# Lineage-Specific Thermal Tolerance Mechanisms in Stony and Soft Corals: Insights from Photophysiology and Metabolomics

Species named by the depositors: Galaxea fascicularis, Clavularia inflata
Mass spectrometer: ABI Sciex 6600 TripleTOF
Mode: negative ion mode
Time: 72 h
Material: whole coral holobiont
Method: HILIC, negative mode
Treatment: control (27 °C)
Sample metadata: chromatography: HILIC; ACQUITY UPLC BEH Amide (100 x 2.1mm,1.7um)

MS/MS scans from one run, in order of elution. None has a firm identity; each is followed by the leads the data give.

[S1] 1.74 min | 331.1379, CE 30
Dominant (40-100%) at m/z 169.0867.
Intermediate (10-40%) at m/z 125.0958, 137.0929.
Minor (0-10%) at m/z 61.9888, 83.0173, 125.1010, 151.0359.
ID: Best ion formula, uncertain: C15H23O8-. A better scan would help confirm this. The spectrum may be mixed.
Fragment ions: 169.0867 C9H13O3- (C6H10O5 lost)

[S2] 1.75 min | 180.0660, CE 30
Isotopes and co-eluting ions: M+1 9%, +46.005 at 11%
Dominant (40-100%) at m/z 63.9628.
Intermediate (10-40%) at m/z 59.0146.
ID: Best ion formula, uncertain: C9H10NO3-. This ion alone may not settle the call. Much of the strong signal is not assigned to this ion.

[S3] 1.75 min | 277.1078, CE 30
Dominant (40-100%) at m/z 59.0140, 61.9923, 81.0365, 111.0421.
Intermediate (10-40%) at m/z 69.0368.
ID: Best ion formula, uncertain: C15H17O5-. Much of the strong signal is not assigned to this ion. The spectrum may be mixed.

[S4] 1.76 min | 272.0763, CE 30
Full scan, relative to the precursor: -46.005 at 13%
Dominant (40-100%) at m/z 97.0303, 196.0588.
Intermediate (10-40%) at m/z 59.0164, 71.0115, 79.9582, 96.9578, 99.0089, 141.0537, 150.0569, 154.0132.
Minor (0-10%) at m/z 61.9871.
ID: Best ion formula, uncertain: C11H14NO7-.

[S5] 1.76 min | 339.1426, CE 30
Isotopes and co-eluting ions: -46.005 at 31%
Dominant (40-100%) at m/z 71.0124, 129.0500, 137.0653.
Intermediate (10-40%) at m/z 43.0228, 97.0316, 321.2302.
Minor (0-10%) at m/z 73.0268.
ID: Best ion formula, uncertain: C17H23O7-. A better scan would help confirm this.

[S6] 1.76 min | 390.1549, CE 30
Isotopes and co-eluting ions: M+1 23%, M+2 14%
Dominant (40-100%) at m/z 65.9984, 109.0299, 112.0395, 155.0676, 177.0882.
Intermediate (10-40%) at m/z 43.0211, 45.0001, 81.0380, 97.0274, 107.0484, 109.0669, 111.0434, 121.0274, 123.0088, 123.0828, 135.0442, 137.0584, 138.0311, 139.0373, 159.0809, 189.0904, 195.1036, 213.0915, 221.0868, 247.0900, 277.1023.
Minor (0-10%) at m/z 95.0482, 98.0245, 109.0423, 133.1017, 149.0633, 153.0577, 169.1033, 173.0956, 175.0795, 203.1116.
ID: Best ion formula, uncertain: C20H24NO7-. This ion alone may not settle the call.

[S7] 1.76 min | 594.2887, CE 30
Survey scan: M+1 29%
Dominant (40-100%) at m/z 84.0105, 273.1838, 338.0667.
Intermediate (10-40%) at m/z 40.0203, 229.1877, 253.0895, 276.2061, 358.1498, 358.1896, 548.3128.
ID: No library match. No confident formula. Low-mass fragments fit 40.0203 C2H2N-.

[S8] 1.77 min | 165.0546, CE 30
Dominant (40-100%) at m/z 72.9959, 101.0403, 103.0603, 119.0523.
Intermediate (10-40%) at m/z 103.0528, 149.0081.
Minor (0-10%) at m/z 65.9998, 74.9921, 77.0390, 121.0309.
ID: Ion formula C9H9O3-; adduct and structure open. A better scan would help confirm this. Much of the strong signal is not assigned to this ion.

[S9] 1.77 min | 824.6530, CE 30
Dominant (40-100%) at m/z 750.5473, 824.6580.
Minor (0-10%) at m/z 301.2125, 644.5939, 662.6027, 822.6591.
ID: Best ion formula, uncertain: C48H90NO9-. This ion alone may not settle the call. Much of the strong signal is not assigned to this ion. The spectrum may be mixed.

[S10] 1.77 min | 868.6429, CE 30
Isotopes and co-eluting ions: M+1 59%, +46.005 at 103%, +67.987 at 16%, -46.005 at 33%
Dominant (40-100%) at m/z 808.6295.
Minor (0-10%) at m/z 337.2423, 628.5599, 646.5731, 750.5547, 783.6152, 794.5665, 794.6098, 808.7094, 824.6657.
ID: Best ion formula, uncertain: C49H90NO11-. This ion alone may not settle the call.
Fragment ions: 808.6295 C47H86NO9- (C2H4O2 lost)

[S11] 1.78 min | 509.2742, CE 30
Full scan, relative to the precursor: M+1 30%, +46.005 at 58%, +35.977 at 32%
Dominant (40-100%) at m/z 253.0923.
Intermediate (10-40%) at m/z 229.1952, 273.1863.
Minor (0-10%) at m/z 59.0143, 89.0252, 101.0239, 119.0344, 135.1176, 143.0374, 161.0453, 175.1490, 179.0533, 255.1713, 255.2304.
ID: Probably MGMG 18:5, C27H42O9, as [M-H]-.
Fragment ions: 273.1863 C18H25O2- | 253.0923 C9H17O8- | 229.1952 C17H25- | 161.0453 C6H9O5-

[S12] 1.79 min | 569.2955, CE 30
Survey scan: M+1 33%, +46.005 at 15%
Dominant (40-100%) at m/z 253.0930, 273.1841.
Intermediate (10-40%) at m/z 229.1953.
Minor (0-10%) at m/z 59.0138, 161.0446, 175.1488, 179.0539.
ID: A weak lead: MGMG 18:5, C27H42O9, [M+CH3COO]-.
Fragment ions: 273.1841 C18H25O2- | 253.0930 C9H17O8- | 229.1953 C17H25-

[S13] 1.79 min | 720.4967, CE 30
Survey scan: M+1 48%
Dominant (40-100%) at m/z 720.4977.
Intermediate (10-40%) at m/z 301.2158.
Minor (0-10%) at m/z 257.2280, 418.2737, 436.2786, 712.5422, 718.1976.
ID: A weak lead: PE O-36:6, C41H72NO7P, [M-H]-.
Fragment ions: 720.4977 C41H71NO7P- precursor | 418.2737 C21H41NO5P- | 301.2158 C20H29O2- | 257.2280 C19H29-

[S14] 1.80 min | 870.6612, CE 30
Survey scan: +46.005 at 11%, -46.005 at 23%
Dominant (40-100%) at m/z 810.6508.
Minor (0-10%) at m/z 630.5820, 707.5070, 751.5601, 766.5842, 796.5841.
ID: Best ion formula, uncertain: C49H92NO11-.
Fragment ions: 810.6508 C47H88NO9- (C2H4O2 lost)

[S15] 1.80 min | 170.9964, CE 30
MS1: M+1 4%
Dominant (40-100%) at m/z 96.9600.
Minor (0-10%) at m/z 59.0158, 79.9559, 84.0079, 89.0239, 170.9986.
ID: Best ion formula, uncertain: C3H7O6S-.
Fragment ions: 170.9986 C3H7O6S- precursor | 96.9600 HO4S- (C3H6O2 lost)

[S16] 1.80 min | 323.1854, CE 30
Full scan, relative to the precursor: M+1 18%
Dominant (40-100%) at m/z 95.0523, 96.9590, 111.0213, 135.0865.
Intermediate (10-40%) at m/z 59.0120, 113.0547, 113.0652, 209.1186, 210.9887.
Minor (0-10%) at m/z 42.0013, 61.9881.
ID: Best ion formula, uncertain: C18H27O5-. A better scan would help confirm this. Much of the strong signal is not assigned to this ion.
